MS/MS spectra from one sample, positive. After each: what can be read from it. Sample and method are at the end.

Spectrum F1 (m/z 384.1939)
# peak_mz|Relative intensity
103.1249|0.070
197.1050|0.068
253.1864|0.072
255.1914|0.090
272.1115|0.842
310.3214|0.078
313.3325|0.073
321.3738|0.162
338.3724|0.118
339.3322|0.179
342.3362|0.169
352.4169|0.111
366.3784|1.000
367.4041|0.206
The ion is C24H27NNaO2+. Another ion of the same compound would help confirm this. Some main peaks are unassigned, so the spectrum may be mixed. Observed at 20.0 min.

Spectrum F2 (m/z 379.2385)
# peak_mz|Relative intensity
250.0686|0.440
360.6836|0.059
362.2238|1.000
Ion formula probably C24H31N2O2+. Some main peaks are unassigned, so the spectrum may be mixed. Observed at 19.9 min.

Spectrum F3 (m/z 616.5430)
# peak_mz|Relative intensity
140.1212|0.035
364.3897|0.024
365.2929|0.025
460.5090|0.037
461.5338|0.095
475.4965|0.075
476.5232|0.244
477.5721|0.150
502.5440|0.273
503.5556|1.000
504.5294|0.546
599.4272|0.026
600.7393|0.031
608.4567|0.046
Reads as inorganic or metal-containing ion. Observed at 21.1 min.

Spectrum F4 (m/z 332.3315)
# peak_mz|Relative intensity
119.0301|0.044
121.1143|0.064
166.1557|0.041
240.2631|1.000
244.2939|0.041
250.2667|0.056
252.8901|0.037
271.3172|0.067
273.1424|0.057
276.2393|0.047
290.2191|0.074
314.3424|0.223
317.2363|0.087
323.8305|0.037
Ion formula probably C23H42N+. Observed at 20.2 min.

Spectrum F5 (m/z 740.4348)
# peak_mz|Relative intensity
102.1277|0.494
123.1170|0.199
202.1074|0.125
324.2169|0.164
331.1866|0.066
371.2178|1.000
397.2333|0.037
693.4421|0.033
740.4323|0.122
Small ions: 123.1170 C9H15+, 102.1277 C6H16N+. Observed at 20.3 min.

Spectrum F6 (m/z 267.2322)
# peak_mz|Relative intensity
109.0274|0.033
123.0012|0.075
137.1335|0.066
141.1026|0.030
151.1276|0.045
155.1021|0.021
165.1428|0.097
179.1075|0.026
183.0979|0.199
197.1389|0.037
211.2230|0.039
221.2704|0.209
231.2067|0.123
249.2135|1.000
The ion is C17H31O2+. This scan alone may not settle the call. Some main peaks are unassigned, so the spectrum may be mixed. Observed at 19.6 min.

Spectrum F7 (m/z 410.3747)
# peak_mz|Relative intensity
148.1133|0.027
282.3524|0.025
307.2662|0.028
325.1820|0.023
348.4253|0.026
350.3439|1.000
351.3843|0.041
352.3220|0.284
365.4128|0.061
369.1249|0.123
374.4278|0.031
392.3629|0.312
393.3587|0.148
Losses from the precursor: H2O to 392.3629. Fragment formulas: 392.3629 C24H46N3O+, 352.3220 C22H42NO2+. Ion formula probably C24H48N3O2+. Observed at 20.7 min.

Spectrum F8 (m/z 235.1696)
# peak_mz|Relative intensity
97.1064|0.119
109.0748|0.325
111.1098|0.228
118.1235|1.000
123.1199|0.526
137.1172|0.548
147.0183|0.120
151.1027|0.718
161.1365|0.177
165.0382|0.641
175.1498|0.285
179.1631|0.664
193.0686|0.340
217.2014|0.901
Ion formula probably C15H23O2+. Some main peaks are unassigned, so the spectrum may be mixed. Observed at 20.1 min.

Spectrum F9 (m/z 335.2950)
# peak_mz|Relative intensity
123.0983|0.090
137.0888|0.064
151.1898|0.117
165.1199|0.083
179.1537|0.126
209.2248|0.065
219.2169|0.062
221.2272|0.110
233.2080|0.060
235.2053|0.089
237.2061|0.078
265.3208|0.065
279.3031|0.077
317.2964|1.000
Ion formula probably C22H39O2+. Some main peaks are unassigned, so the spectrum may be mixed. Observed at 20.8 min.

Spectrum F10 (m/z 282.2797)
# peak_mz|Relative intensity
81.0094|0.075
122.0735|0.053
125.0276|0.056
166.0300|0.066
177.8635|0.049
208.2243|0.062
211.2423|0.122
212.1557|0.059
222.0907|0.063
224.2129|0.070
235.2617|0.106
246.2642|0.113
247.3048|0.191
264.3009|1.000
Ion formula probably C18H36NO+. Some main peaks are unassigned, so the spectrum may be mixed. Observed at 20.5 min.

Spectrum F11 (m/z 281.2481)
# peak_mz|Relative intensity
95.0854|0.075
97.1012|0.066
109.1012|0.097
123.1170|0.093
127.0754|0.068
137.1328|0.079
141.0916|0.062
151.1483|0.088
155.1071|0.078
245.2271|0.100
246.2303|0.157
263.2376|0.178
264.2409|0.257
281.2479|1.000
Losses from the precursor: H2O to 263.2376, 2 H2O to 245.2271. Main product ions: 263.2376 C18H31O+, 245.2271 C18H29+, 109.1012 C8H13+. The ion is C18H33O2+. Observed at 21.0 min.

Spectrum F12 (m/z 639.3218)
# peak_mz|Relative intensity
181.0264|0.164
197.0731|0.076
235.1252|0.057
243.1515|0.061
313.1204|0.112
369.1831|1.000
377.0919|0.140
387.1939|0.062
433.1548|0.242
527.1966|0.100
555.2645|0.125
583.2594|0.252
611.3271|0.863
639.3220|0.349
Losses from the precursor: CO to 611.3271, C4H8 to 583.2594. Tentative formulas, best first: C33H53O8P2+, score 0.58. If right, neutral C33H52O8P2, [M+H]+. Observed at 20.2 min.

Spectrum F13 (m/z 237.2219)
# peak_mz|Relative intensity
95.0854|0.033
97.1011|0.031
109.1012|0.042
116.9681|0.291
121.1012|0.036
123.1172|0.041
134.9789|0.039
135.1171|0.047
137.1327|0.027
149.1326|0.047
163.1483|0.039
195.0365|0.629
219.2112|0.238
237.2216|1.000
Losses from the precursor: H2O to 219.2112. Main product ions: 219.2112 C16H27+, 135.1171 C10H15+. The ion is C16H29O+. Observed at 21.1 min.

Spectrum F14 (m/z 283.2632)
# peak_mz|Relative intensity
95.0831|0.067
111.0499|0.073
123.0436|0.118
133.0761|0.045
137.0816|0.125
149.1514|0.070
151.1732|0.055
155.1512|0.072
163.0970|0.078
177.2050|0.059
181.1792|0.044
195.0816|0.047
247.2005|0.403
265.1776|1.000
The ion is C18H35O2+. This scan alone may not settle the call. Some main peaks are unassigned, so the spectrum may be mixed. Observed at 19.8 min.

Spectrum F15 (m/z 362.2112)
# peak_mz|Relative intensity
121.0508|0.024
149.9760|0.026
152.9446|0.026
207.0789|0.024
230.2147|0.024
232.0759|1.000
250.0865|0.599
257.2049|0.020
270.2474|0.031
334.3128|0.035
Likely Octocrylene, CCCCC(CC)COC(=O)C(C#N)=C(c1ccccc1)c1ccccc1 (C24H27NO2, [M+H]+). Class: Benzene and substituted derivatives. Observed at 19.9 min.
Ranked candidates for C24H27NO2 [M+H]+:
Octocrylene, CCCCC(CC)COC(=O)C(C#N)=C(c1ccccc1)c1ccccc1, p=83%
octyl 2-cyano-3,3-diphenylprop-2-enoate, CCCCCCCCOC(=O)C(C#N)=C(c1ccccc1)c1ccccc1, p=4%
not listed, p=13%

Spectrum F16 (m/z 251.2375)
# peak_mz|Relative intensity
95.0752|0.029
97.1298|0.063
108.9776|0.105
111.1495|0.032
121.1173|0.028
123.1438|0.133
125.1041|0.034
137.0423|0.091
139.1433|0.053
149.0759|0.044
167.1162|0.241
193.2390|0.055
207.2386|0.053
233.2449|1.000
The ion is C17H31O+. This scan alone may not settle the call. Some main peaks are unassigned, so the spectrum may be mixed. Observed at 20.9 min.

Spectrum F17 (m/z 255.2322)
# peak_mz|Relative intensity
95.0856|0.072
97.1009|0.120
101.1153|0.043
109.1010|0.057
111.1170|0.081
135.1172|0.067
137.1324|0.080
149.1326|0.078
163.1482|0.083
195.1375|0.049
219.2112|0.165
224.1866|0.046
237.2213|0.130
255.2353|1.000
Losses from the precursor: H2O to 237.2213, 2 H2O to 219.2112. Small ions: 137.1324 C10H17+, 111.1170 C8H15+, 109.1010 C8H13+, 97.1009 C7H13+, 95.0856 C7H11+. Tentative formulas, best first: C16H31O2+, score 0.94. Observed at 21.0 min.

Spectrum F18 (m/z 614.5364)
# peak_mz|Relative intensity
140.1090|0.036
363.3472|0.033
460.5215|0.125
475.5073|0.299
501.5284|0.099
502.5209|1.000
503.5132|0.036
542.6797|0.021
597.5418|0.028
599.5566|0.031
Reads as inorganic or metal-containing ion. Observed at 20.9 min.

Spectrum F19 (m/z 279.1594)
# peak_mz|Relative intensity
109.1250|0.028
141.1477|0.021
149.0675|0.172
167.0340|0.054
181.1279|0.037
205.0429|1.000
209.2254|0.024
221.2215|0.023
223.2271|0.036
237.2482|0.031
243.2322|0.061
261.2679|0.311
The ion is C16H23O4+. This scan alone may not settle the call. Some main peaks are unassigned, so the spectrum may be mixed. Observed at 20.0 min.

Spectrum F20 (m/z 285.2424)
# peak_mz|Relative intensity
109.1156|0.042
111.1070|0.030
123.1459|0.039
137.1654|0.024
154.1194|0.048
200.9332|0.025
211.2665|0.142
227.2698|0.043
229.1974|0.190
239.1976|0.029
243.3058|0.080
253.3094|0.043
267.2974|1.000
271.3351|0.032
The ion is C17H33O3+. This scan alone may not settle the call. Some main peaks are unassigned, so the spectrum may be mixed. Observed at 19.8 min.

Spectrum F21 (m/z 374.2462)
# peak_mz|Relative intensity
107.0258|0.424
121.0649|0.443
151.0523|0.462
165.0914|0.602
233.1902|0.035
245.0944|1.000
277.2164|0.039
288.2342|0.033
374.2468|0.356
Ion C20H37ClNO3+, likely [M+NH4]+ of C20H33ClO3; structure open. Observed at 20.7 min.
Ranked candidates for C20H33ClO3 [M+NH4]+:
CC(C)(C)CC(C)(C)c1ccc(OCCOCCOCCCl)cc1, p=13%
not listed, p=87%

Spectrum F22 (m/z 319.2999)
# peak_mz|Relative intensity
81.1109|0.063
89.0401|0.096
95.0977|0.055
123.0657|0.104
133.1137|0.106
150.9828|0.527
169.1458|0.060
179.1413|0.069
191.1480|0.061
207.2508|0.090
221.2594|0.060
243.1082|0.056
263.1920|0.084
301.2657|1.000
The ion is C22H39O+. This scan alone may not settle the call. Some main peaks are unassigned, so the spectrum may be mixed. Observed at 20.7 min.

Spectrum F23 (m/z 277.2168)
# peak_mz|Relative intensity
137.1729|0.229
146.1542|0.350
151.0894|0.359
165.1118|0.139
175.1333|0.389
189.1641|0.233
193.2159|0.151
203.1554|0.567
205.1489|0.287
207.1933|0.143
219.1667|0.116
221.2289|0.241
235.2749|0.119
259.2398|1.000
The ion is C18H29O2+. This scan alone may not settle the call. Some main peaks are unassigned, so the spectrum may be mixed. Observed at 20.8 min.

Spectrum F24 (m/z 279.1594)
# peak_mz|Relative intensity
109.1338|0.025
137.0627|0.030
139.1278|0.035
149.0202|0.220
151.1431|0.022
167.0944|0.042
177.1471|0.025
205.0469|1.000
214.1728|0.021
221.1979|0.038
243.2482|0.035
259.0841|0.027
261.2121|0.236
The ion is C16H23O4+. This scan alone may not settle the call. Some main peaks are unassigned, so the spectrum may be mixed. Observed at 21.1 min.

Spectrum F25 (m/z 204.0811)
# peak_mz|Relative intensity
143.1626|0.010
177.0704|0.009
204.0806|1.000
Losses from the precursor: HCN to 177.0704. Ion formula probably C15H10N+. This scan alone may not settle the call. Observed at 19.9 min.

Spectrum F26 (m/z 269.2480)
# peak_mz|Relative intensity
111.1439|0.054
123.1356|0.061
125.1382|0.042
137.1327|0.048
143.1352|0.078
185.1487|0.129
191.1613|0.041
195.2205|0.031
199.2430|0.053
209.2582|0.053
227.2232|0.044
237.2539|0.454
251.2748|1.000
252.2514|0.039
The ion is C17H33O2+. This scan alone may not settle the call. Some main peaks are unassigned, so the spectrum may be mixed. Observed at 20.9 min.

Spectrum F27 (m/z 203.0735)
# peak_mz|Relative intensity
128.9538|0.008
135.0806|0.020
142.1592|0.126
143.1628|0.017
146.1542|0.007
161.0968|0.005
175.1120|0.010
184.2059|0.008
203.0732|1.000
Unknown. Observed at 20.1 min.

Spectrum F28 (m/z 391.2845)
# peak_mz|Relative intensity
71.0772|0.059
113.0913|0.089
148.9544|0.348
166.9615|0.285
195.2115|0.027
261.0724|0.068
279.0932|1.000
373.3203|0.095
Ion formula probably C24H39O4+. This scan alone may not settle the call. Some main peaks are unassigned, so the spectrum may be mixed. Observed at 19.9 min.

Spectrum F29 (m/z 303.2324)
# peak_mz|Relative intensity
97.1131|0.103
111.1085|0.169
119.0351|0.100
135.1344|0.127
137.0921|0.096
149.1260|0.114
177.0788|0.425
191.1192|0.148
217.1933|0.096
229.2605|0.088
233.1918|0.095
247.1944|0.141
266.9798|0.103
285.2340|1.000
The ion is C20H31O2+. This scan alone may not settle the call. Some main peaks are unassigned, so the spectrum may be mixed. Observed at 21.0 min.

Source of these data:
Organism: Homo sapiens
Acquired on: LTQ Orbitrap Velos
Preparation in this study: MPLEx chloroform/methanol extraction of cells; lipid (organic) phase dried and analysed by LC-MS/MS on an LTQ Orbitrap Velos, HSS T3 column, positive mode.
Time: 48 h
Method: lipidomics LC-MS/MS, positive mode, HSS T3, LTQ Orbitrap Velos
Treatment: icMERS-CoV infection
Material: primary lung fibroblasts
Study: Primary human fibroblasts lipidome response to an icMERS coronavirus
